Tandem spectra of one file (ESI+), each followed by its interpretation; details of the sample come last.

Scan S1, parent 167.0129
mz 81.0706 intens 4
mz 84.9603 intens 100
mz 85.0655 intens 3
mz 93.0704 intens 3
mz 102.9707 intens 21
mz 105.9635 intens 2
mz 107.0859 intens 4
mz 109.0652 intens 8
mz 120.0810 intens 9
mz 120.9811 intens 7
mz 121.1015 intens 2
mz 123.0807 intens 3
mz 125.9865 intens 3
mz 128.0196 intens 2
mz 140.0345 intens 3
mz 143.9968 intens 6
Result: Likely calcium adduct ion: CaC5H7N2O2+. Confidence 0.54. Elutes at 0.8 min.

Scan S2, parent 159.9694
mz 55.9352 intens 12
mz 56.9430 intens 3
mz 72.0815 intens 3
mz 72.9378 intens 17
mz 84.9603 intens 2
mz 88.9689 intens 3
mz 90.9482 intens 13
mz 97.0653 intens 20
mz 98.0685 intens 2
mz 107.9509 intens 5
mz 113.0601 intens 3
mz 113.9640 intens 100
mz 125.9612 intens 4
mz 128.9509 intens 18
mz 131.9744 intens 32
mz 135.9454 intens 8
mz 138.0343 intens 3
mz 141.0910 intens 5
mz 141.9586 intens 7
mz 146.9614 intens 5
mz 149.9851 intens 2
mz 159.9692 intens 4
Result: Reads as inorganic or metal-containing ion. Confidence 0.80. Elutes at 0.7 min.

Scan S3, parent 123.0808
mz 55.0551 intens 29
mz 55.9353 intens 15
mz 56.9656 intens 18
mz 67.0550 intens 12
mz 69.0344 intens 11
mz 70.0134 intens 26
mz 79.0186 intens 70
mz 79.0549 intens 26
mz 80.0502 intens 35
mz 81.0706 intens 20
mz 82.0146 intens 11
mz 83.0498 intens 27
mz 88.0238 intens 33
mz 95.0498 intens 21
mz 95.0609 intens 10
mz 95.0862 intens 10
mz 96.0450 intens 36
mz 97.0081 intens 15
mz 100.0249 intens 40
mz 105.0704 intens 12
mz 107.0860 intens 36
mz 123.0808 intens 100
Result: Ion C8H11O+, likely [M+H]+ of C8H10O; structure open. Elutes at 0.9 min.

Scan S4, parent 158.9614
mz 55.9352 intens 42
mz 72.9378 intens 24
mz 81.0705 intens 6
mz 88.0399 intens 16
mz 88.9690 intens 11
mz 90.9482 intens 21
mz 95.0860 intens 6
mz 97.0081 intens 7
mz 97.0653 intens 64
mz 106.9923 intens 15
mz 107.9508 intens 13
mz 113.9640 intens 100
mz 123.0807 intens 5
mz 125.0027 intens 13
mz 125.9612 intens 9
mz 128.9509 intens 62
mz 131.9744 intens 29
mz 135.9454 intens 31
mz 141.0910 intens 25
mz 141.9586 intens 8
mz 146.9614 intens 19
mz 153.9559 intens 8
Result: Reads as inorganic or metal-containing ion. Confidence 0.80. Elutes at 0.7 min.

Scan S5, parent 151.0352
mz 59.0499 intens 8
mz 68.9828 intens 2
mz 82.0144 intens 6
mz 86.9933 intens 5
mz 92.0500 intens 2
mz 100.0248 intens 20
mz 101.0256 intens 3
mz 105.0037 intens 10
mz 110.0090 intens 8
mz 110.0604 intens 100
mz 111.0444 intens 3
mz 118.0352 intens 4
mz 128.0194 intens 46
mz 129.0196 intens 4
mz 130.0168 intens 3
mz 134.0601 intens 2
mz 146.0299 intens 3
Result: Likely magnesium adduct ion: MgC5H7N2O2+. This scan alone may not settle the call. Confidence 0.77. Elutes at 0.7 min.

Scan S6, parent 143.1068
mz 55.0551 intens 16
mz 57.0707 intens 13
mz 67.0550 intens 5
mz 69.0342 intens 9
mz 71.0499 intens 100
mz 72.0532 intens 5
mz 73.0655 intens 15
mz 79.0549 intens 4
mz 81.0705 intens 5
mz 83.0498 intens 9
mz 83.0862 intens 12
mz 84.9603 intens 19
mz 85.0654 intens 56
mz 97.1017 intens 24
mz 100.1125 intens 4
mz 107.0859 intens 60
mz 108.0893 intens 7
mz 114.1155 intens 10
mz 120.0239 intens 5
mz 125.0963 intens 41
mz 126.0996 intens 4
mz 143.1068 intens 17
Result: Ion C8H15O2+, likely [M+H]+ of C8H14O2; structure open. Confidence 0.89. Elutes at 0.9 min.
Annotated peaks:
- 55.0551 = C4H7+ loss of C4H8O2
- 57.0707 = C4H9+ loss of C4H6O2
- 67.0550 = C5H7+ loss of C3H8O2
- 69.0342 = C4H5O+ loss of C4H10O
- 71.0499 = C4H7O+ loss of C4H8O
- 73.0655 = C4H9O+ loss of C4H6O
- 79.0549 = C6H7+ loss of C2H8O2
- 81.0705 = C6H9+ loss of C2H6O2
- 83.0498 = C5H7O+ loss of C3H8O
- 83.0862 = C6H11+ loss of C2H4O2
- 85.0654 = C5H9O+ loss of C3H6O
- 97.1017 = C7H13+ loss of CH2O2
- 107.0859 = C8H11+ loss of 2 H2O
- 125.0963 = C8H13O+ loss of H2O
- 143.1068 = C8H15O2+ (precursor)

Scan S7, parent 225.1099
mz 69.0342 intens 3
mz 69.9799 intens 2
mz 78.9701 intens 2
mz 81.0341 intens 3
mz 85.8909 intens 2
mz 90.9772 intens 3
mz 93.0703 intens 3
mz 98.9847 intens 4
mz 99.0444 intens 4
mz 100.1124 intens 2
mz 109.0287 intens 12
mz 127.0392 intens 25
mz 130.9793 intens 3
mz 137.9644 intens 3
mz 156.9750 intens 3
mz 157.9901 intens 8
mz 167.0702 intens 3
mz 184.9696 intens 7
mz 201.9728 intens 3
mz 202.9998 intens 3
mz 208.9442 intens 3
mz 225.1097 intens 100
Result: Ion C10H18NaO4+, likely [M+Na]+ of C10H18O4; structure open. This ion alone may not settle the call. Confidence 0.83. Elutes at 0.8 min.
Annotated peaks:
- 69.0342 = C4H5O+
- 81.0341 = C5H5O+
- 93.0703 = C7H9+
- 99.0444 = C5H7O2+
- 109.0287 = C6H5O2+
- 127.0392 = C6H7O3+ loss of C4H11NaO
- 225.1097 = C10H18NaO4+ (precursor)

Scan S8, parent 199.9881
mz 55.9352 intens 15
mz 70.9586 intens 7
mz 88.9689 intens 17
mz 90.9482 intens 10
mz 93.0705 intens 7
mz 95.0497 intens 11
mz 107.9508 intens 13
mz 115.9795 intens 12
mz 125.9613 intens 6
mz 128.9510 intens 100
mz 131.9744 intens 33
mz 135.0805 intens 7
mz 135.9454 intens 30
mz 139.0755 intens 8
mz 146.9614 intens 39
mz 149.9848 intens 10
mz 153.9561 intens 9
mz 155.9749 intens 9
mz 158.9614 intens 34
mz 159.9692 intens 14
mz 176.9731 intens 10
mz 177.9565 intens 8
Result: Reads as inorganic or metal-containing ion. Confidence 0.80. Elutes at 0.8 min.

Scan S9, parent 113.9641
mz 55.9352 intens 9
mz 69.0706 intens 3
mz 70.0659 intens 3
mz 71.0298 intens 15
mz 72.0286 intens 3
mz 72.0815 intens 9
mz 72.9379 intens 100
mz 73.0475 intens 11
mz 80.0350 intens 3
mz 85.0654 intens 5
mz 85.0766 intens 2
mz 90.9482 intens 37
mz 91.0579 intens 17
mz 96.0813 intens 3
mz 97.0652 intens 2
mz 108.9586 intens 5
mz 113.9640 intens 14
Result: Likely iron adduct ion: FeC2H4NO+. Confidence 0.97. Elutes at 0.8 min.

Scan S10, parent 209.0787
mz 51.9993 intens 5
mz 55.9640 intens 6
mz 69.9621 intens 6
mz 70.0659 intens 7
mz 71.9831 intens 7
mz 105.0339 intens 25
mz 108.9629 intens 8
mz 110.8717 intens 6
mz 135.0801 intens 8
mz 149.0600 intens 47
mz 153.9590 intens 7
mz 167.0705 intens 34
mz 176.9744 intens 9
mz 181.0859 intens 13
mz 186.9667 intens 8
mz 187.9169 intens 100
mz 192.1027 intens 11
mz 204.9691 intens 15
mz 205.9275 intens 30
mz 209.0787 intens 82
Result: Composition C9H14NaO4+; not identified further. This ion alone may not settle the call. Elutes at 0.9 min.

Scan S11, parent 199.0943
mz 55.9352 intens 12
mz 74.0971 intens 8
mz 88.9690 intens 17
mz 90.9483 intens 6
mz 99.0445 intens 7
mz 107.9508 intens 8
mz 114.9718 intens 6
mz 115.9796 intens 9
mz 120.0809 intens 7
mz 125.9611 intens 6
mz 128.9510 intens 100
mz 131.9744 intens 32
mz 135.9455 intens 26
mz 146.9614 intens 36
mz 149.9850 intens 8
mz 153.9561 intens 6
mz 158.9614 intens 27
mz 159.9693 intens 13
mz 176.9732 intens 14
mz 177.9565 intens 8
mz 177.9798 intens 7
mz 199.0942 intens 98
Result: Composition C8H16NaO4+; not identified further. This ion alone may not settle the call. Much of the strong signal is not assigned to this ion. Elutes at 0.7 min.

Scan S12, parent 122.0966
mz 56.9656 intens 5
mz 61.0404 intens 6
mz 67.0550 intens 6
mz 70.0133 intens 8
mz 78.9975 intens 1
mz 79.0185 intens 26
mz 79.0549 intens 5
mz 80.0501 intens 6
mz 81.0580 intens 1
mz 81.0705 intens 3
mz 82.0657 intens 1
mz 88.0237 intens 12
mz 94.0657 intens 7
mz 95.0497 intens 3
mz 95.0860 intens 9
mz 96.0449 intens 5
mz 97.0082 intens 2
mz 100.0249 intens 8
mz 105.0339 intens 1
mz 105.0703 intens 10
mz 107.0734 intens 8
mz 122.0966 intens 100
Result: Ion formula probably C8H12N+. This scan alone may not settle the call. Elutes at 0.7 min.

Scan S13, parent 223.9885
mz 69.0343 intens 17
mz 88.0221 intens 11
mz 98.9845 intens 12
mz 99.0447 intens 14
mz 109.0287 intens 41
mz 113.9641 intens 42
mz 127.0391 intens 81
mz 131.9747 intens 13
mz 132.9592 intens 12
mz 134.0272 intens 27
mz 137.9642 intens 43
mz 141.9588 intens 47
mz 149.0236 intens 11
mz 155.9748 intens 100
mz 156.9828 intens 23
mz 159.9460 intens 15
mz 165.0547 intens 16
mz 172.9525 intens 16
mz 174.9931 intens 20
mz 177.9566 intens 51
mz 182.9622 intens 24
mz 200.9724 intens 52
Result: Reads as inorganic or metal-containing ion. This scan alone may not settle the call. Confidence 0.78. Elutes at 0.8 min.

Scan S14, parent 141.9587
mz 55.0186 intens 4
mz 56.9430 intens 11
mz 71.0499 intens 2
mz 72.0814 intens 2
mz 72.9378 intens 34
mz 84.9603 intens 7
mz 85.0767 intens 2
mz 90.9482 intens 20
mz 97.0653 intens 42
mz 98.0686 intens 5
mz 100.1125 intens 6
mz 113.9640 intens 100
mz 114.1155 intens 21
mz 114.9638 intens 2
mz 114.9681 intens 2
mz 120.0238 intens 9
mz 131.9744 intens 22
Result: Reads as inorganic or metal-containing ion. Confidence 0.80. Elutes at 0.7 min.

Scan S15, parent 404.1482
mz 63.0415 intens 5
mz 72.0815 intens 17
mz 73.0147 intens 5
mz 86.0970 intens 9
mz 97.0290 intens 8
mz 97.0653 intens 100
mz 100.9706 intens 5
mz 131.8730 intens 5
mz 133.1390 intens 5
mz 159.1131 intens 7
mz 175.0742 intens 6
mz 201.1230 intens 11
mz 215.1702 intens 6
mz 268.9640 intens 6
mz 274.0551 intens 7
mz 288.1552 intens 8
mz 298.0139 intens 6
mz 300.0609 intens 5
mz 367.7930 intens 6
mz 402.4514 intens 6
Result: Low-mass fragments fit 159.1131 C7H15N2O2+, 97.0653 C6H9O+, 97.0290 C5H5O2+, 86.0970 C5H12N+. Elutes at 0.7 min.

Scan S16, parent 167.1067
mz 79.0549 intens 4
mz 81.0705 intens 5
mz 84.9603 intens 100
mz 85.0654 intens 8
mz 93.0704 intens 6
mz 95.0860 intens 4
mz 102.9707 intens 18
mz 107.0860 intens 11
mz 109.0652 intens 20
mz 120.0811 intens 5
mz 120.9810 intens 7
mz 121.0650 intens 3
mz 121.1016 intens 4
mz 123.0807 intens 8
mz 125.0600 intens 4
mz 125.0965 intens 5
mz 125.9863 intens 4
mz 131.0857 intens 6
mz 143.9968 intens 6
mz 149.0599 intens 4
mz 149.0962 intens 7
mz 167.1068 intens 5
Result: Ion C10H15O2+, likely [M+H]+ of C10H14O2; structure open. Much of the strong signal is not assigned to this ion. Elutes at 0.8 min.

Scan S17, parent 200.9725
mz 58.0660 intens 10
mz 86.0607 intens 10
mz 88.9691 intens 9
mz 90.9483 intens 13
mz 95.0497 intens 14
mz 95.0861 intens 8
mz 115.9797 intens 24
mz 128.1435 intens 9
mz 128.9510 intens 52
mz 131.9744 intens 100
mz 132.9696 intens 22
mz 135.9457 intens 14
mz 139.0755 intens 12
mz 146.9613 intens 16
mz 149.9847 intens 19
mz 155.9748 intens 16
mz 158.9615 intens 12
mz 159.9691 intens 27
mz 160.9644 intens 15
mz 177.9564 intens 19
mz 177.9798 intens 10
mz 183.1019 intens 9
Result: Likely iron adduct ion: FeC5H7NO4+. Confidence 0.97. Elutes at 0.8 min.

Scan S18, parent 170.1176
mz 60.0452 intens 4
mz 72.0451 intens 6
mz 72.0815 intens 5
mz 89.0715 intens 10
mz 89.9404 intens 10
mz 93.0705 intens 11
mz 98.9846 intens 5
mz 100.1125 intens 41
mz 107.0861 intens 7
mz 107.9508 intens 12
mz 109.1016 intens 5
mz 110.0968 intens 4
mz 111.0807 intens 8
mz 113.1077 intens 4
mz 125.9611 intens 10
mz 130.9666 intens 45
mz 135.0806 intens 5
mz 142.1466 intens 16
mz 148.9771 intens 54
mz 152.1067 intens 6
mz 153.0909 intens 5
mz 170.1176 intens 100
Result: Ion formula probably C9H16NO2+. Elutes at 0.8 min.

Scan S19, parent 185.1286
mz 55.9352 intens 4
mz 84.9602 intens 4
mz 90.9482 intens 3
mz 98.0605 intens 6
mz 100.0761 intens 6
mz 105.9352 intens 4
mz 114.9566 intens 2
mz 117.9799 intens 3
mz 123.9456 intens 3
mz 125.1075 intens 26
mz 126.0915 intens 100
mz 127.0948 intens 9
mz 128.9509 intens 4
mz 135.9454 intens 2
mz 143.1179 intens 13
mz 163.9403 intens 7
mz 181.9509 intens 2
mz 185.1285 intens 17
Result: [M+H]+ of C9H16N2O2; best candidate, uncertain: N-[3-(2-oxopyrrolidin-1-yl)propyl]acetamide, CC(=O)NCCCN1CCCC1=O. Confidence 0.51. Elutes at 0.7 min.
Candidates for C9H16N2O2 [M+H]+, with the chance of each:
- N-[3-(2-oxopyrrolidin-1-yl)propyl]acetamide, CC(=O)NCCCN1CCCC1=O, p=0.51
- something else, p=0.49
Annotated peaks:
- 98.0605 = C5H8NO+ loss of C4H9NO
- 100.0761 = C5H10NO+ loss of C4H7NO
- 125.1075 = C7H13N2+ loss of C2H4O2
- 126.0915 = C7H12NO+ loss of C2H5NO
- 143.1179 = C7H15N2O+ loss of C2H2O
- 185.1285 = C9H17N2O2+ (precursor)

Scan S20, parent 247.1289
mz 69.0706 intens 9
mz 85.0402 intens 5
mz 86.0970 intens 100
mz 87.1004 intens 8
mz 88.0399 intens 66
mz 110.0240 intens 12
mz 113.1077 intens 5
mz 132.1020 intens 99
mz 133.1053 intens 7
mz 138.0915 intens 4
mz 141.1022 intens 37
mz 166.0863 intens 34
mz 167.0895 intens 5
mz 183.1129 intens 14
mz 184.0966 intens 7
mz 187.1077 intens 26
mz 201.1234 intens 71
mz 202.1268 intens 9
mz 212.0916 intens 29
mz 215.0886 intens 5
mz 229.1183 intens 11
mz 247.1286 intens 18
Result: Ion C10H19N2O5+, likely [M+H]+ of C10H18N2O5; structure open. Likely class: Carboxylic acids and derivatives. Confidence 0.98. Elutes at 0.7 min.
Candidates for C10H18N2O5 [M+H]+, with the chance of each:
- aspartylleucine, CC(C)CC(NC(=O)C(N)CC(=O)O)C(=O)O, p=0.30
- Asp-Ile, CCC(C)C(NC(=O)C(N)CC(=O)O)C(=O)O, p=0.23
- something else, p=0.47
Annotated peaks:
- 69.0706 = C5H9+
- 85.0402 = C3H5N2O+
- 86.0970 = C5H12N+
- 88.0399 = C3H6NO2+
- 110.0240 = C5H4NO2+
- 113.1077 = C6H13N2+
- 132.1020 = C6H14NO2+
- 138.0915 = C8H12NO+
- 141.1022 = C7H13N2O+
- 166.0863 = C9H12NO2+ loss of CH7NO3
- 183.1129 = C9H15N2O2+ loss of CH2O2 + H2O
- 184.0966 = C9H14NO3+ loss of CH5NO2
- 187.1077 = C8H15N2O3+ loss of C2H4O2
- 201.1234 = C9H17N2O3+ loss of CH2O2
- 212.0916 = C10H14NO4+ loss of H2O + NH3
- 229.1183 = C10H17N2O4+ loss of H2O
- 247.1286 = C10H19N2O5+ (precursor)

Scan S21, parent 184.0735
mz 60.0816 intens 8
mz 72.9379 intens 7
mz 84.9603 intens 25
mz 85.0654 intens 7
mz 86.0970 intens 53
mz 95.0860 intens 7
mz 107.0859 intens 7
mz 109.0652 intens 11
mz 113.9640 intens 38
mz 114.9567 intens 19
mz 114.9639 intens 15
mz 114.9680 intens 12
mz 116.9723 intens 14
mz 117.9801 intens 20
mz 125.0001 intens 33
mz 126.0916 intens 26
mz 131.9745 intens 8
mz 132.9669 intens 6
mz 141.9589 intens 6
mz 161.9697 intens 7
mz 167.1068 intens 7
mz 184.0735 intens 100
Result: Composition C5H15NO4P+; not identified further. This scan alone may not settle the call. Elutes at 0.8 min.

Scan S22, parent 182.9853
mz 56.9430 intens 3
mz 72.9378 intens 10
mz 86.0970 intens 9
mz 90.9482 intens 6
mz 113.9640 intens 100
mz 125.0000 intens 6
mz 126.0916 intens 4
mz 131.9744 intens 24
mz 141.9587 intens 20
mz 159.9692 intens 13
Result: Reads as inorganic or metal-containing ion. Confidence 0.80. Elutes at 0.7 min.

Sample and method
Organism or sample type: Homo sapiens
Acquired on: Q Exactive
Study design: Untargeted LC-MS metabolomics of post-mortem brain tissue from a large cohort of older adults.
Material: brain tissue
Title: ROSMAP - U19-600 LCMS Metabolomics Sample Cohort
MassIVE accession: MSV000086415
